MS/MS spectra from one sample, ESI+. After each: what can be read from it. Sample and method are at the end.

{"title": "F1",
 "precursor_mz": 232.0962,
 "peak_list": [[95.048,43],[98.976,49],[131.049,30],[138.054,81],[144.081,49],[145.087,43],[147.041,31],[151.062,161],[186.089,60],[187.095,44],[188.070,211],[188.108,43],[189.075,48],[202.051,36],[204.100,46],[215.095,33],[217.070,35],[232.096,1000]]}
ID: Likely formula C13H13NO3 ([M+H]+, ion C13H14NO3+). A better scan would help confirm this. RT 1.5 min.
Annotated peaks: m/z 131.049 C9H7O+ | m/z 138.054 C7H8NO2+ loss of C6H6O | m/z 144.081 C10H10N+ loss of C3H4O3 | m/z 151.062 C8H9NO2+• | m/z 188.070 C11H10NO2+ loss of C2H4O | m/z 188.108 C12H14NO+ loss of CO2 | m/z 232.096 C13H14NO3+ (precursor)

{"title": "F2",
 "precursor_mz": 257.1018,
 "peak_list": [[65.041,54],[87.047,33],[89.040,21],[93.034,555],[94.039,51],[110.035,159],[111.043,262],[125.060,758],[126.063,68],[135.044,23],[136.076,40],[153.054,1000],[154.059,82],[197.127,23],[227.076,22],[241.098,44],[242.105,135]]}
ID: Ion formula probably C12H17O6+. RT 1.6 min.
Chance of each structure for C12H16O6 [M+H]+: COc1cc(C=O)ccc1OCC(O)C(O)CO (in silico) (0.13) | none of these (0.87)
Annotated peaks: m/z 93.034 C6H5O+ | m/z 110.035 C6H6O2+• | m/z 111.043 C6H7O2+ | m/z 125.060 C7H9O2+ | m/z 153.054 C8H9O3+

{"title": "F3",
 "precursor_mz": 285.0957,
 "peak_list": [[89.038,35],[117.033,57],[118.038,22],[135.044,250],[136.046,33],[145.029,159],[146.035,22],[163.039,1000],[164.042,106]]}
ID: Candidate ion formulas, none certain: C13H17O7+ 0.31. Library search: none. RT 1.9 min.

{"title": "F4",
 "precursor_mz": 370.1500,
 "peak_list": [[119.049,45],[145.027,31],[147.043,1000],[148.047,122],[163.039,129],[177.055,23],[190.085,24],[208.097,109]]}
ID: Likely formula C17H23NO8 ([M+H]+, ion C17H24NO8+). RT 2.0 min.
Chance of each structure for C17H23NO8 [M+H]+: O=C(C=Cc1ccc(O)cc1)NCCOC1OC(CO)C(O)C(O)C1O (in silico) (0.11) | O=C(C=Cc1ccc(OC2OC(CO)C(O)C(O)C2O)cc1)NCCO (in silico) (0.08) | none of these (0.81)
Annotated peaks: m/z 119.049 C8H7O+ | m/z 147.043 C9H7O2+ | m/z 163.039 C9H7O3+ | m/z 208.097 C11H14NO3+

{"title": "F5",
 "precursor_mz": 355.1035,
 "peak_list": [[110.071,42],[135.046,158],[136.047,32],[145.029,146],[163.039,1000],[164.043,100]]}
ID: [M+H]+ of C16H18O9, probably Chlorogenic Acid, O=C(C=Cc1ccc(O)c(O)c1)OC1CC(O)(C(=O)O)CC(O)C1O. Class: Cinnamic acids and derivatives. RT 3.0 min.
Chance of each structure for C16H18O9 [M+H]+: Chlorogenic Acid, O=C(C=Cc1ccc(O)c(O)c1)OC1CC(O)(C(=O)O)CC(O)C1O (0.87) | Cryptochlorogenic acid, O=C(C=Cc1ccc(O)c(O)c1)OC1C(O)CC(O)(C(=O)O)CC1O (0.04) | none of these (0.09)
Annotated peaks: m/z 145.029 C9H5O2+ | m/z 163.039 C9H7O3+ caffeoyl acylium

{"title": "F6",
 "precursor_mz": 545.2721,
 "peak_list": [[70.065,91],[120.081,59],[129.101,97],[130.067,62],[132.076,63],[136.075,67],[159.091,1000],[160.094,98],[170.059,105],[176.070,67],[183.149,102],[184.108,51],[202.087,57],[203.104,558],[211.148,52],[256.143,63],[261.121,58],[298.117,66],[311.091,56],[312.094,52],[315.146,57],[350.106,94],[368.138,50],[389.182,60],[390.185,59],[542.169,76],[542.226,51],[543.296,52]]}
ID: Fragments with one fitting formula: 159.091 C10H11N2+, 120.081 C8H10N+, 70.065 C4H8N+. Possible markers: 159.091 (tryptophan immonium). No formula scored well. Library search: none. RT 3.6 min.

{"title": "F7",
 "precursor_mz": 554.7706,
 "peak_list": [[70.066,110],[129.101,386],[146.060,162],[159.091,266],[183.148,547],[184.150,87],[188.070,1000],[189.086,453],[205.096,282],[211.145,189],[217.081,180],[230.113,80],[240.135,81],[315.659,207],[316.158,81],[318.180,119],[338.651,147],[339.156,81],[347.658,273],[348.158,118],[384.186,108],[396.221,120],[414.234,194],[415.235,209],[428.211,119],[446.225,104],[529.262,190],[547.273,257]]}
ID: Fragments with one fitting formula: 159.091 C10H11N2+, 70.066 C4H8N+. Possible markers: 159.091 (tryptophan immonium). No formula scored well. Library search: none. RT 3.7 min.

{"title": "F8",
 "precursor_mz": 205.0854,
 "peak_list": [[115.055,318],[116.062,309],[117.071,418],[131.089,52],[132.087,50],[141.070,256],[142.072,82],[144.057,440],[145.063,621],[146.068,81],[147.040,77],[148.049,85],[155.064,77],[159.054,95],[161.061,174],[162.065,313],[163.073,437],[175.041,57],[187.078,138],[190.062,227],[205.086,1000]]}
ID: Precursor loses C2H2O to 163.073, C2H4O2 to 145.063, CH2O2 + H2O to 141.070. Fragments with one fitting formula: 162.065 C8H8N3O+, 141.070 C11H9+. No formula scored well. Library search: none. RT 3.9 min.

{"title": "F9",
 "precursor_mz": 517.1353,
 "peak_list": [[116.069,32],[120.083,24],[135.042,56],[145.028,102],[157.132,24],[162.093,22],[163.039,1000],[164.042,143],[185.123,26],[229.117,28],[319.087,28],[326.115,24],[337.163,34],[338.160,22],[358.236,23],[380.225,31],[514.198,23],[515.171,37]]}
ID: No formula scored well. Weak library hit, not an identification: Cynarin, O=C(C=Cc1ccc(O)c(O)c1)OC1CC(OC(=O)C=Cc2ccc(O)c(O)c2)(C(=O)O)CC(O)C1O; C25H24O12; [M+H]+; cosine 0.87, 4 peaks. RT 3.9 min.

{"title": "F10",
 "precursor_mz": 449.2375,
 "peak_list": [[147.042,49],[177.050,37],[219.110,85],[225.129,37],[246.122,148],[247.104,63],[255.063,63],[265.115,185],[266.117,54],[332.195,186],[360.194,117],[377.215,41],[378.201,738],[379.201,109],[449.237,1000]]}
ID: Likely formula C20H34N4O6 ([M+Na]+, ion C20H34N4NaO6+). Another ion of the same compound would help confirm this. RT 4.0 min.
Annotated peaks: m/z 147.042 C7H8NaO2+ | m/z 177.050 C5H9N2O5+ | m/z 219.110 C10H16N2NaO2+ | m/z 332.195 C16H27N3NaO3+ | m/z 377.215 C17H30N4NaO4+ loss of C3H4O2 | m/z 449.237 C20H34N4NaO6+ (precursor)

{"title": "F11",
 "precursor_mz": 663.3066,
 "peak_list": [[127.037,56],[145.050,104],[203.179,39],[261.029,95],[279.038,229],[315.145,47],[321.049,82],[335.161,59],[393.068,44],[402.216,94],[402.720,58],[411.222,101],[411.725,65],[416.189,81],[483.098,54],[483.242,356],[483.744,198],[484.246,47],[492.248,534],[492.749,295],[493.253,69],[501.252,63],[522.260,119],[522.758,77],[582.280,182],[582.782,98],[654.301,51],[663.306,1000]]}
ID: Precursor loses C6H10O5 to 501.252, C6H12O6 to 483.242. No formula scored well. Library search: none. RT 4.3 min.

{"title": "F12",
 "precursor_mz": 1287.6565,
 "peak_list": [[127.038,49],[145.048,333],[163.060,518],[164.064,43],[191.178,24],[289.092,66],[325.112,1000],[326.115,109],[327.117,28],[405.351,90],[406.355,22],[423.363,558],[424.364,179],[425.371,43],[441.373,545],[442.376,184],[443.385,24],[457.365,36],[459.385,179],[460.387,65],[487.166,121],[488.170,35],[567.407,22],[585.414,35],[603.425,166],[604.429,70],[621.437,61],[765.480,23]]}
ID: Tentatively CC(CCC(OC1OC(CO)C(O)C(O)C1OC1OC(CO)C(O)C(O)C1O)C(C)(C)O)C1CCC2(C)C3CC=C4C(CCC(OC5OC(COC6OC(COC7OC(CO)C(O)C(O)C7O)C(O)C(O)C6O)C(O)C(O)C5O)C4(C)C)C3(C)C(O)CC12C or a related isomer (C60H102O29, [M+H]+). Class: Steroids and steroid derivatives. RT 4.4 min.
Annotated peaks: m/z 145.048 C6H9O4+ | m/z 163.060 C6H11O5+ | m/z 289.092 C12H17O8+ | m/z 325.112 C12H21O10+ | m/z 405.351 C30H45+ | m/z 423.363 C30H47O+ | m/z 441.373 C30H49O2+ | m/z 459.385 C30H51O3+

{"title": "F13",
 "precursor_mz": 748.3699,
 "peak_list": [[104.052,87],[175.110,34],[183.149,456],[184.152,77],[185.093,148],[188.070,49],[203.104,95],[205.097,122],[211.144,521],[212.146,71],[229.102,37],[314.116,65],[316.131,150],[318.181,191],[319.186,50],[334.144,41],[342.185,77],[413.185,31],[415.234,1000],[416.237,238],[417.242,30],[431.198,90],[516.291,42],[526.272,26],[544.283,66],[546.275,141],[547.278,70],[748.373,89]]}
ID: Tentatively CSCCC(NC(=O)C(NC(=O)C(N)C(C)O)C(C)O)C(=O)N1CCCC1C(=O)NC(CC(C)C)C(=O)NC(Cc1c[nH]c2ccccc12)C(=O)O or a related isomer (C35H53N7O9S, [M+H]+). Class: Carboxylic acids and derivatives. RT 4.4 min.
Chance of each structure for C35H53N7O9S [M+H]+: CSCCC(NC(=O)C(NC(=O)C(N)C(C)O)C(C)O)C(=O)N1CCCC1C(=O)NC(CC(C)C)C(=O)NC(Cc1c[nH]c2ccccc12)C(=O)O (0.56) | CCC(C)C(NC(=O)C1CCCN1C(=O)C(CCSC)NC(=O)C(NC(=O)C(N)C(C)O)C(C)O)C(=O)NC(Cc1c[nH]c2ccccc12)C(=O)O (in silico) (0.05) | none of these (0.39)
Annotated peaks: m/z 104.052 C4H10NS+ | m/z 183.149 C10H19N2O+ | m/z 185.093 C8H13N2O3+ | m/z 188.070 C11H10NO2+ | m/z 203.104 C9H11N6+ | m/z 205.097 C11H13N2O2+ | m/z 211.144 C11H19N2O2+ | m/z 318.181 C17H24N3O3+ | m/z 544.283 C29H42N3O5S+ | m/z 748.373 C35H54N7O9S+ (precursor)

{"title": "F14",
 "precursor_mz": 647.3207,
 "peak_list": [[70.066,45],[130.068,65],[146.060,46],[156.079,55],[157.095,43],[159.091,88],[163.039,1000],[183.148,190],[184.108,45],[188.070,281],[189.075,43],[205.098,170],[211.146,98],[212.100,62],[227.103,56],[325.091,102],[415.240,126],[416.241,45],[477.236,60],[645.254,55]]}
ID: Ion formula probably C31H47N6O7S+. A better scan would help confirm this. RT 4.4 min.
Annotated peaks: m/z 70.066 C4H8N+ | m/z 130.068 C6H12NS+ | m/z 146.060 C9H8NO+ | m/z 159.091 C10H11N2+ | m/z 184.108 C8H14N3O2+ | m/z 188.070 C11H10NO2+ | m/z 205.098 C11H13N2O2+ | m/z 325.091 C8H17N6O6S+

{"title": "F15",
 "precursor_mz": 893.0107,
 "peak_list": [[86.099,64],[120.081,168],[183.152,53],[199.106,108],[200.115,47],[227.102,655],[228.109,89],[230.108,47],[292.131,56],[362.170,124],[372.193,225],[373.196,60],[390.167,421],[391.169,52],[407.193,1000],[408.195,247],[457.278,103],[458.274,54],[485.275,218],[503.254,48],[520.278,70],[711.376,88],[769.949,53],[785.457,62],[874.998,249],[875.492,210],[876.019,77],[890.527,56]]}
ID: Precursor loses H2O to 874.998. Fragments with one fitting formula: 120.081 C8H10N+. Possible markers: 120.081 (phenylalanine immonium). No formula scored well. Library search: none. RT 4.8 min.

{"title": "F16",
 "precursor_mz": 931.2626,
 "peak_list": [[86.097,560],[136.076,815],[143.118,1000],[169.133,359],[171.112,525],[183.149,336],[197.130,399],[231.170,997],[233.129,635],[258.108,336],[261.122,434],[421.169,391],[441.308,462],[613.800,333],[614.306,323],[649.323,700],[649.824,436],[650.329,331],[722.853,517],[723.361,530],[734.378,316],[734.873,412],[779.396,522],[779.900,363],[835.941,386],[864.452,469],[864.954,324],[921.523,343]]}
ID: Fragments with one fitting formula: 143.118 C7H15N2O+, 136.076 C8H10NO+, 86.097 C5H12N+. Possible markers: 136.076 (tyrosine immonium), 86.097 (leucine or isoleucine immonium). No formula scored well. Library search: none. RT 5.3 min.

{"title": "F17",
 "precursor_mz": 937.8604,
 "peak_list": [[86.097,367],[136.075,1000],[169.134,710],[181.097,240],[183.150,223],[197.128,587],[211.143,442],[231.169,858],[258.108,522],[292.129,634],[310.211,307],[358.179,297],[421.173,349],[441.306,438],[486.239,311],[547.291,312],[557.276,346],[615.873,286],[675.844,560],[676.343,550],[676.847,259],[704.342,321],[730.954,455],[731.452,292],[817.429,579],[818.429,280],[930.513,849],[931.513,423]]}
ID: Fragments with one fitting formula: 169.134 C9H17N2O+, 86.097 C5H12N+. Possible markers: 86.097 (leucine or isoleucine immonium). No formula scored well. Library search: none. RT 5.3 min.

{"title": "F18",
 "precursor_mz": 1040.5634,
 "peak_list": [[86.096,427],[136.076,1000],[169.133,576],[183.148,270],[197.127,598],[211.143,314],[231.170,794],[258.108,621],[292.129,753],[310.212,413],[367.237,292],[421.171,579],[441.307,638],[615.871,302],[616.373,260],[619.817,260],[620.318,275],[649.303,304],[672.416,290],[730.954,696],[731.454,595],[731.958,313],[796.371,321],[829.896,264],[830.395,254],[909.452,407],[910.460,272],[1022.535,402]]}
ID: Fragments with one fitting formula: 136.076 C8H10NO+, 86.096 C5H12N+. Possible markers: 136.076 (tyrosine immonium), 86.096 (leucine or isoleucine immonium). No formula scored well. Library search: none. RT 5.4 min.

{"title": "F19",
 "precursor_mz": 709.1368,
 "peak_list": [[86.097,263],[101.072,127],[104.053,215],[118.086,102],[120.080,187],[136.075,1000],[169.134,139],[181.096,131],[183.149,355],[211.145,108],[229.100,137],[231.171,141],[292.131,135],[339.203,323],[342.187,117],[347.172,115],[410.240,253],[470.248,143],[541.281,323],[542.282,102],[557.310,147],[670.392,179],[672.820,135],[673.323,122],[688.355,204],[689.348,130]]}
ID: Fragments with one fitting formula: 169.134 C9H17N2O+, 136.075 C8H10NO+, 120.080 C8H10N+, 118.086 C5H12NO2+, 86.097 C5H12N+. Possible markers: 136.075 (tyrosine immonium), 120.080 (phenylalanine immonium), 86.097 (leucine or isoleucine immonium). No formula scored well. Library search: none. RT 5.5 min.

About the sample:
Source given for the study: food metagenome
MS platform: maXis
Preparation in this study: Ethanol extraction of food and beverage samples; C18 reversed-phase UHPLC; Bruker maXis Impact Q-TOF; positive polarity LC-MS/MS with ramped collision energies.
Extract: ethanol
Method: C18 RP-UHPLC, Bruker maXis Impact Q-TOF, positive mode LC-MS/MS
Material: food and beverage
Study: Global Foodomics dataset 3500
MassIVE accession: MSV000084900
